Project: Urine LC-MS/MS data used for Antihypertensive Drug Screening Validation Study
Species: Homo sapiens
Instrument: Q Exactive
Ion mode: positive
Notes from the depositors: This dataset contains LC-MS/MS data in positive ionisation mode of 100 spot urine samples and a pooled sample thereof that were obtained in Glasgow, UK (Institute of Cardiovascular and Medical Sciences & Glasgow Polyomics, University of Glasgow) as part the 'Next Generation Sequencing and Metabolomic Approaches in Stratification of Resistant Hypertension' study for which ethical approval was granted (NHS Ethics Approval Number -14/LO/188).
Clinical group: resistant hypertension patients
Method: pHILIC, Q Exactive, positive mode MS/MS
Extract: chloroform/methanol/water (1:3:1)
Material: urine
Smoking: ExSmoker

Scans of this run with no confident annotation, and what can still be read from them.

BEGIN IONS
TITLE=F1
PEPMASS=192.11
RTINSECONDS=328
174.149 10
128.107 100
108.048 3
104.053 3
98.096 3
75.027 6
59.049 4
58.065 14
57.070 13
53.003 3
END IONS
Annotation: Low-mass fragments fit 128.107 C7H14NO+, 58.065 C3H8N+, 57.070 C4H9+.

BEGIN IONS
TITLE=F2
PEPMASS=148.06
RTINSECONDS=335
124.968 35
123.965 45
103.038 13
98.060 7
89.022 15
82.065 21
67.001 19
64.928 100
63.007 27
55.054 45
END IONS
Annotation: Low-mass fragments fit 98.060 C5H8NO+, 82.065 C5H8N+.

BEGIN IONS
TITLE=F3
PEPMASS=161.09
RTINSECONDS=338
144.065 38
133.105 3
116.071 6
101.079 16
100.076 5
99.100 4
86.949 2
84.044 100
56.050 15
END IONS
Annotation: Low-mass fragments fit 144.065 C6H10NO3+.

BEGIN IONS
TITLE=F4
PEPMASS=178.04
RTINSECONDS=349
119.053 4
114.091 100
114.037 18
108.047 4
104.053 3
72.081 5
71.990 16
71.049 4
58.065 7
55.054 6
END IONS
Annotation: Not annotated.

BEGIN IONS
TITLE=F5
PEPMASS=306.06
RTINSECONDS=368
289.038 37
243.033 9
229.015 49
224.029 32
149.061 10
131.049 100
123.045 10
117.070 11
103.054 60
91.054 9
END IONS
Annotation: Low-mass fragments fit 117.070 C9H9+, 103.054 C8H7+, 91.054 C7H7+.

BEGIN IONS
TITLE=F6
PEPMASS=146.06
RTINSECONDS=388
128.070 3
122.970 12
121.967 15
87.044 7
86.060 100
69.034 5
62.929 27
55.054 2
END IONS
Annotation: Unknown.

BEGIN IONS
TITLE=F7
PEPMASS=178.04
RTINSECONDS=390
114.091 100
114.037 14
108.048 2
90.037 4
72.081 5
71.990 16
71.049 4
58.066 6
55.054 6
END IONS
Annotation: Low-mass fragments fit 58.066 C3H8N+.

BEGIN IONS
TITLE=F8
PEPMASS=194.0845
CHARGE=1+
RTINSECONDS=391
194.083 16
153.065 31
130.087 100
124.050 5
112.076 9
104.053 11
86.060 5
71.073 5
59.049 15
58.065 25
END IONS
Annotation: Low-mass fragments fit 59.049 C3H7O+, 58.065 C3H8N+.

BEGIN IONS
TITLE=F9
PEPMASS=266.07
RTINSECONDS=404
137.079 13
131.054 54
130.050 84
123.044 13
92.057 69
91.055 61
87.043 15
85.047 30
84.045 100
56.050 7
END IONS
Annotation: Low-mass fragments fit 130.050 C5H8NO3+, 123.044 C7H7O2+, 91.055 C7H7+, 84.045 C4H6NO+, 56.050 C3H6N+. Commonly read as 91.055 (benzyl or tropylium), 84.045 (glutamate or glutamine fragment), though other structures fit.

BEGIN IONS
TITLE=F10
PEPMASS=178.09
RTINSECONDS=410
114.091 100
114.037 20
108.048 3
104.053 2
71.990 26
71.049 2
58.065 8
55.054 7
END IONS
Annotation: Low-mass fragments fit 114.091 C6H12NO+, 58.065 C3H8N+, 55.054 C4H7+.

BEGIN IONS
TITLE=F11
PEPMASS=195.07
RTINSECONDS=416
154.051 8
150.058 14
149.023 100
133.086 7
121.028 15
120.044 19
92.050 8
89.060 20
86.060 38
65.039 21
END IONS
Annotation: Low-mass fragments fit 133.086 C6H13O3+, 92.050 C6H6N+, 89.060 C4H9O2+, 65.039 C5H5+. Commonly read as 89.060 (polyethylene glycol unit), though other structures fit.

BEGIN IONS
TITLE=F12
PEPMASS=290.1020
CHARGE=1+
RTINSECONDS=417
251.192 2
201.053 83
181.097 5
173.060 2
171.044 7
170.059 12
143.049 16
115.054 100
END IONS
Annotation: Low-mass fragments fit 143.049 C10H7O+, 115.054 C9H7+.

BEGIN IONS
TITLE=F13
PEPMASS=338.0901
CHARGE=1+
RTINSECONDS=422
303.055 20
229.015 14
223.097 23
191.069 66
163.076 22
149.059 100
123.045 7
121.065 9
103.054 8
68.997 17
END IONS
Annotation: Low-mass fragments fit 121.065 C8H9O+, 103.054 C8H7+.

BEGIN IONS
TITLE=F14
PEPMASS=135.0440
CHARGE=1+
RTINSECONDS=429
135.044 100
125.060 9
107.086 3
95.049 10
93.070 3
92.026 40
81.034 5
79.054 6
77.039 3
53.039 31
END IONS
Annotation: Low-mass fragments fit 95.049 C6H7O+, 81.034 C5H5O+, 79.054 C6H7+, 77.039 C6H5+.

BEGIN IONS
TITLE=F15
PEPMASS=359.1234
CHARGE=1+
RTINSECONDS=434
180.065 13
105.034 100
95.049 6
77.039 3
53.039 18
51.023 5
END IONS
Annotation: Low-mass fragments fit 95.049 C6H7O+.

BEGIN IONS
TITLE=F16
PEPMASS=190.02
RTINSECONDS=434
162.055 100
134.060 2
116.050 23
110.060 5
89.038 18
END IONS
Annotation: Low-mass fragments fit 116.050 C8H6N+.

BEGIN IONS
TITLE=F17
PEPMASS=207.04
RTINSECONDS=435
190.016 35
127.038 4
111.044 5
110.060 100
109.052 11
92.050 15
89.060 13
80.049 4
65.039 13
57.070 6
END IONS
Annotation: Low-mass fragments fit 92.050 C6H6N+, 89.060 C4H9O2+, 65.039 C5H5+.

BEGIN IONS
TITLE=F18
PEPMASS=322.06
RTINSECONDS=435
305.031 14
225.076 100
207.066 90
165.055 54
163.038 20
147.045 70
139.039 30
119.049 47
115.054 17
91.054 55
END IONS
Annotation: Low-mass fragments fit 119.049 C8H7O+, 115.054 C9H7+, 91.054 C7H7+. Commonly read as 91.054 (benzyl or tropylium), though other structures fit.

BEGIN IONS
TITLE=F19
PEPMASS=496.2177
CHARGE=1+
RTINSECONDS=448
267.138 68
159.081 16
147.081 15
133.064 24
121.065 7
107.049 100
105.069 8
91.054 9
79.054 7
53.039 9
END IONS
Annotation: Low-mass fragments fit 133.064 C9H9O+, 121.065 C8H9O+, 107.049 C7H7O+, 105.069 C8H9+, 91.054 C7H7+, 79.054 C6H7+, 53.039 C4H5+.

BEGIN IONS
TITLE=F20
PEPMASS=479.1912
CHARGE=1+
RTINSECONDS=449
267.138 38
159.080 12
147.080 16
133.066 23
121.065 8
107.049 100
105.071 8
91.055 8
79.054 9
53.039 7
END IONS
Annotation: Low-mass fragments fit 159.080 C11H11O+, 147.080 C10H11O+, 121.065 C8H9O+, 107.049 C7H7O+, 79.054 C6H7+.

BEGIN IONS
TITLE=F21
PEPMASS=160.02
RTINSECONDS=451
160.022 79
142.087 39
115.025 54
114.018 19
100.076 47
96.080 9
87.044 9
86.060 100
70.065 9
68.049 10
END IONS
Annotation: Low-mass fragments fit 87.044 C4H7O2+.

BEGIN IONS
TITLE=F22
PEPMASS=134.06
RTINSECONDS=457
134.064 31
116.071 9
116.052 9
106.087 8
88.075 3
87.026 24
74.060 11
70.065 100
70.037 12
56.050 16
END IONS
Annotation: Low-mass fragments fit 70.065 C4H8N+, 56.050 C3H6N+. Commonly read as 70.065 (proline immonium), though other structures fit.

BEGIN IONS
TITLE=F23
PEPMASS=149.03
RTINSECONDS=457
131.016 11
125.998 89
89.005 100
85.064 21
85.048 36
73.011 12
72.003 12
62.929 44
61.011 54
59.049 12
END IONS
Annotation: Not annotated.

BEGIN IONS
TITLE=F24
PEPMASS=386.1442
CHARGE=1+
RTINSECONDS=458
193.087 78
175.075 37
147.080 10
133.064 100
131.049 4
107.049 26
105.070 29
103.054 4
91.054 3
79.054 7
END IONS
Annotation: Low-mass fragments fit 107.049 C7H7O+, 79.054 C6H7+.

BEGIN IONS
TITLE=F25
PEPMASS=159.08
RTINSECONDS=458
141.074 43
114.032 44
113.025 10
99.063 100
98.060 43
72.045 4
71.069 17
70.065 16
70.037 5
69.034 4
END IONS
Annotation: No annotation.

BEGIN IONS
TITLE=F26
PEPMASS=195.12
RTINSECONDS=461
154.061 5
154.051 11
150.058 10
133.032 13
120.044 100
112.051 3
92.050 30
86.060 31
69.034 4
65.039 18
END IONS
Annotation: Low-mass fragments fit 86.060 C4H8NO+, 65.039 C5H5+.

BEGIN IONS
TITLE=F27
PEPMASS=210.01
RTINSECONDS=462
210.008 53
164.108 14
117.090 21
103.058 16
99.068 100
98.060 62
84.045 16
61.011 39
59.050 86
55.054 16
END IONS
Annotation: Unassigned.

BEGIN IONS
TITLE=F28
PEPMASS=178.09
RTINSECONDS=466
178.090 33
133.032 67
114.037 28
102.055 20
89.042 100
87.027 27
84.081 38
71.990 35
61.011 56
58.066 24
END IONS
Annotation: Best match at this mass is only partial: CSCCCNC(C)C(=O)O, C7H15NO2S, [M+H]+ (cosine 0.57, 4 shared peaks). Low-mass fragments fit 102.055 C4H8NO2+, 84.081 C5H10N+, 58.066 C3H8N+. Commonly read as 84.081 (lysine or pipecolate immonium), though other structures fit.

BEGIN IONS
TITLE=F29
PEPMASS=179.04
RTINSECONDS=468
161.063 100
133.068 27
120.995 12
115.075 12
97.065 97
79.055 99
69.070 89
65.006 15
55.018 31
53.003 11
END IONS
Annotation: No confident match or formula.

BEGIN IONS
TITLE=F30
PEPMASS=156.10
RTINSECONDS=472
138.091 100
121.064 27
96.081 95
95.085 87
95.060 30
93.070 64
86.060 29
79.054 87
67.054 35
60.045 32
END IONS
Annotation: Low-mass fragments fit 95.085 C7H11+, 95.060 C5H7N2+, 86.060 C4H8NO+, 60.045 C2H6NO+.

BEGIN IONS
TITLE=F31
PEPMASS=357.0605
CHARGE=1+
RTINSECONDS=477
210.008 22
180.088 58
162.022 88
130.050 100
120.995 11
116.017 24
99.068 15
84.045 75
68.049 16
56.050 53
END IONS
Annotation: Low-mass fragments fit 130.050 C5H8NO3+, 84.045 C4H6NO+, 68.049 C4H6N+, 56.050 C3H6N+. Commonly read as 84.045 (glutamate or glutamine fragment), though other structures fit.

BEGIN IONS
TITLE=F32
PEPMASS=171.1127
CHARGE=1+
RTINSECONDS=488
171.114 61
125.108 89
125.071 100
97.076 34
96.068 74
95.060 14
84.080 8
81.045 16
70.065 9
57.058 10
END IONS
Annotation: Low-mass fragments fit 125.071 C6H9N2O+, 97.076 C5H9N2+, 95.060 C5H7N2+, 84.080 C5H10N+, 81.045 C4H5N2+, 70.065 C4H8N+.

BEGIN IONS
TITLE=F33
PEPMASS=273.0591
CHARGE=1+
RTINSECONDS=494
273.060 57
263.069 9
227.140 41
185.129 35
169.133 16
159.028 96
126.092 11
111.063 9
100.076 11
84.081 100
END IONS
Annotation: Unknown.

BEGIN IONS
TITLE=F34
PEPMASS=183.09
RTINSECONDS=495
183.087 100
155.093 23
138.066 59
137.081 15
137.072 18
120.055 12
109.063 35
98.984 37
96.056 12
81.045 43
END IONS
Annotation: Low-mass fragments fit 155.093 C6H11N4O+, 81.045 C4H5N2+.
